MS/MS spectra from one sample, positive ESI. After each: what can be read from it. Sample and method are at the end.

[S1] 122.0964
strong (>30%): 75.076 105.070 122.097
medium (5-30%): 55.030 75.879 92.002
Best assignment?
Best ion formula, uncertain: C8H12N+. The spectrum may be mixed. Retention 1057 s. CE 53.

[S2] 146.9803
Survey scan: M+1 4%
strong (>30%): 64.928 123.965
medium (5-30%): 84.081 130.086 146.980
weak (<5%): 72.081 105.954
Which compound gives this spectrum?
Likely inorganic or metal-containing ion. Confidence 0.80. Retention 1060 s. CE 53.

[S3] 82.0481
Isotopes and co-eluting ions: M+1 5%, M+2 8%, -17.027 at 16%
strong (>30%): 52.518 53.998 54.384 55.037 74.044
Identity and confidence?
The ion is C4H5N2+. What was isolated is the M+1 isotope of that ion. Retention 1060 s. CE 53.

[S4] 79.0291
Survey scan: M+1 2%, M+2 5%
strong (>30%): 52.019 [C3H2N+ (loss of HCN)]
medium (5-30%): 54.507 63.998 64.428 69.713 71.078 77.484 79.029 [precursor]
What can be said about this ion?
Ion C4H3N2+, likely [M+H]+ of C4H2N2; structure open. Confidence 0.78. Retention 1060 s. CE 53.
Ranked candidates for C4H2N2 [M+H]+: fumaronitrile, N#CC=CC#N (12%); 2,6-diazabicyclo[2.2.0]hexa-1(6),2,4-triene, c1nc2ncc1-2 (3%); something else (85%)

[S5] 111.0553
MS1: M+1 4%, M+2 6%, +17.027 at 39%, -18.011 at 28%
strong (>30%): 82.053 83.060 [C4H7N2+ (loss of CO)] 111.055 [precursor]
medium (5-30%): 93.045 [C5H5N2+ (loss of H2O)] 100.117
Annotation?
Tentatively Imidazole-4-acetaldehyde, O=CCc1c[nH]cn1 or a related isomer (C5H6N2O, [M+H]+). Class: Azoles. Confidence 0.51. Retention 1060 s. CE 53.
Ranked candidates for C5H6N2O [M+H]+: Imidazole-4-acetaldehyde, O=CCc1c[nH]cn1 (46%); something else (54%)

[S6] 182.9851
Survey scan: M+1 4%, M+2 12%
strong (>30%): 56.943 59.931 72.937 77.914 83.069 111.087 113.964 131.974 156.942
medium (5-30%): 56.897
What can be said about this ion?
Likely inorganic or metal-containing ion. Confidence 0.80. Retention 1063 s. CE 53.

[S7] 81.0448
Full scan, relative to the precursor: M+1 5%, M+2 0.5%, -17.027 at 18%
strong (>30%): 53.998 54.034 [C3H4N+ (loss of HCN)] 81.045 [precursor]
What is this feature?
Ion C4H5N2+, likely [M+H]+ of C4H4N2; structure open. Confidence 0.88. Retention 1066 s. CE 53.
Ranked candidates for C4H4N2 [M+H]+: Pyrimidine, c1cncnc1 (29%); Pyridazine, c1ccnnc1 (7%); Pyrazine, c1cnccn1 (7%); something else (57%)

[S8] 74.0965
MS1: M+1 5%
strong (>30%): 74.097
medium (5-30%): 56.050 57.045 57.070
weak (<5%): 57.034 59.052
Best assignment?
The ion is C4H12N+. Retention 1066 s. CE 53.

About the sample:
MS platform: Thermo Q Exactive Orbitrap
Study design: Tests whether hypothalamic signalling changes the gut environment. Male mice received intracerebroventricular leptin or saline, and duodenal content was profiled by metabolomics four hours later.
Run type: pooled QC
Sample: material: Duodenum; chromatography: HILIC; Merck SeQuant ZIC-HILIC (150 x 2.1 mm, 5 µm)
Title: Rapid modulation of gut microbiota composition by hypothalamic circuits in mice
